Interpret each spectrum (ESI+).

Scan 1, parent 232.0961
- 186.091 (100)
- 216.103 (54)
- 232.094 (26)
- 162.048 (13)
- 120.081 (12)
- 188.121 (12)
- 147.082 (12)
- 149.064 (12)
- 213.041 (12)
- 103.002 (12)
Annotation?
Ion formula C13H14NO3+; adduct and structure open. Retention time: 2.4 min.

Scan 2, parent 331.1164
- 149.059 (100) (C9H9O2+)
- 123.043 (44) (C7H7O2+)
- 331.116 (40) (C18H19O6+ (precursor))
- 313.105 (38) (C18H17O5+ loss of H2O)
- 161.058 (32) (C10H9O2+)
- 295.088 (9)
- 165.052 (8)
- 314.107 (7)
- 249.091 (6)
- 137.063 (5)
Best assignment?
Best ion formula, uncertain: C18H19O6+. This scan alone may not settle the call. Confidence 0.78. Retention time: 2.4 min.

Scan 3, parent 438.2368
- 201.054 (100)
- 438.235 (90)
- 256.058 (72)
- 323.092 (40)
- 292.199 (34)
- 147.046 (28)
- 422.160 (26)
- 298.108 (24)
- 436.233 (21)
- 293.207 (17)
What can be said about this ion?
Best ion formula, uncertain: C25H32N3O4+. This scan alone may not settle the call. Retention time: 2.4 min.

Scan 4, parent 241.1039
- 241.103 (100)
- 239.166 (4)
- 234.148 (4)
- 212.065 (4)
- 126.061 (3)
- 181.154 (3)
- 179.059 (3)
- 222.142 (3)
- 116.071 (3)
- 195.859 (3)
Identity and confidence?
Best ion formula, uncertain: C10H18NaO5+. Another ion of the same compound would help confirm this. Retention time: 2.4 min.

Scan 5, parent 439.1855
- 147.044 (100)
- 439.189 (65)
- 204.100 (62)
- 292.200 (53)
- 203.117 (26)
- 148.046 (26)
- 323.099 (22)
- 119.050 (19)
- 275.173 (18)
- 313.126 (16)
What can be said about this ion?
Best ion formula, uncertain: C24H27N2O6+. Retention time: 2.4 min.

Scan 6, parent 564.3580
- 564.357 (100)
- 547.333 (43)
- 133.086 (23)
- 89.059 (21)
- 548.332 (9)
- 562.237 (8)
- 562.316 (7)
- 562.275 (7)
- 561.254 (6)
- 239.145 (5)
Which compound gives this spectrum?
Best ion formula, uncertain: C24H54NO13+. Retention time: 2.5 min.

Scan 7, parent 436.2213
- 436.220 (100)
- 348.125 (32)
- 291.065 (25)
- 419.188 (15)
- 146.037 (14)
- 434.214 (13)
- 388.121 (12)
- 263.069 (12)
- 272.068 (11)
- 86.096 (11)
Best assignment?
Best ion formula, uncertain: C25H30N3O4+. This scan alone may not settle the call. Retention time: 2.5 min.

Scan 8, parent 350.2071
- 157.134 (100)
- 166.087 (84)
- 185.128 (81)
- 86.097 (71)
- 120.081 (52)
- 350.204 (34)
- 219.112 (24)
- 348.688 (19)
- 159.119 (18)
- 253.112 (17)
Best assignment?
Best ion formula, uncertain: C18H28N3O4+. Retention time: 2.5 min.

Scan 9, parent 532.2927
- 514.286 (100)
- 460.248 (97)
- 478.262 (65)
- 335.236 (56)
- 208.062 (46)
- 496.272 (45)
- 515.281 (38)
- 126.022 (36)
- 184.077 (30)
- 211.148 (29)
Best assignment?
Best ion formula, uncertain: C26H46NO8S+. Retention time: 2.6 min.

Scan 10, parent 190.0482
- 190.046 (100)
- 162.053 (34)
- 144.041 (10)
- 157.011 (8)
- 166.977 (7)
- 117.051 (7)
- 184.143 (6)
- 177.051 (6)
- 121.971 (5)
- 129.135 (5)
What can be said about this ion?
Neutral losses: CO to 162.053. Formula: undetermined. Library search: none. Retention time: 2.6 min.

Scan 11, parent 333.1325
- 297.110 (100) (C18H17O4+ loss of 2 H2O)
- 133.063 (79)
- 195.066 (65)
- 177.054 (47) (C10H9O3+)
- 298.118 (28) (C18H18O4+•)
- 255.097 (19)
- 149.059 (16) (C9H9O2+)
- 121.064 (15) (C8H9O+)
- 134.066 (14)
- 126.091 (9)
Which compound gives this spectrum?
Best ion formula, uncertain: C18H21O6+. Another ion of the same compound would help confirm this. Confidence 0.87. Retention time: 2.6 min.

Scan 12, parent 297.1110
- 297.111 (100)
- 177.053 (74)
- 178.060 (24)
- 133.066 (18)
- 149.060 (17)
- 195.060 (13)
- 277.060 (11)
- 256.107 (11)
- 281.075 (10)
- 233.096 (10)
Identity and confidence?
Best ion formula, uncertain: C18H17O4+. Retention time: 2.6 min.

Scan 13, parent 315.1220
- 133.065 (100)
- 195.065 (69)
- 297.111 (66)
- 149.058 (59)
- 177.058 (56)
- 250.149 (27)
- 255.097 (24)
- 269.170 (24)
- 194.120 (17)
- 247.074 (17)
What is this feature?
Neutral losses: H2O to 297.111. Formula: undetermined. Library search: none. Retention time: 2.6 min.

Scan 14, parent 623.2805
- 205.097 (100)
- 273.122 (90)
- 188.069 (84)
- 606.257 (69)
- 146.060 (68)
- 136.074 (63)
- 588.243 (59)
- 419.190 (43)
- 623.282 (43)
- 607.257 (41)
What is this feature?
Neutral losses: H2O + NH3 to 588.243. Formula: undetermined. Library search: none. Retention time: 2.7 min.

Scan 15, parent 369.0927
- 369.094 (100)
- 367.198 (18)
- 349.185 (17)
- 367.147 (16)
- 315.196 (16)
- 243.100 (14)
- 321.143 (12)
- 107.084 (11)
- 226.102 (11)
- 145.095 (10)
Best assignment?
Best ion formula, uncertain: C18H18NaO7+. Another ion of the same compound would help confirm this. Retention time: 2.7 min.

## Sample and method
Species: Mus musculus
Instrument: maXis
Material: feces
Treatment: poly I:C, no Streptococcus
Dataset: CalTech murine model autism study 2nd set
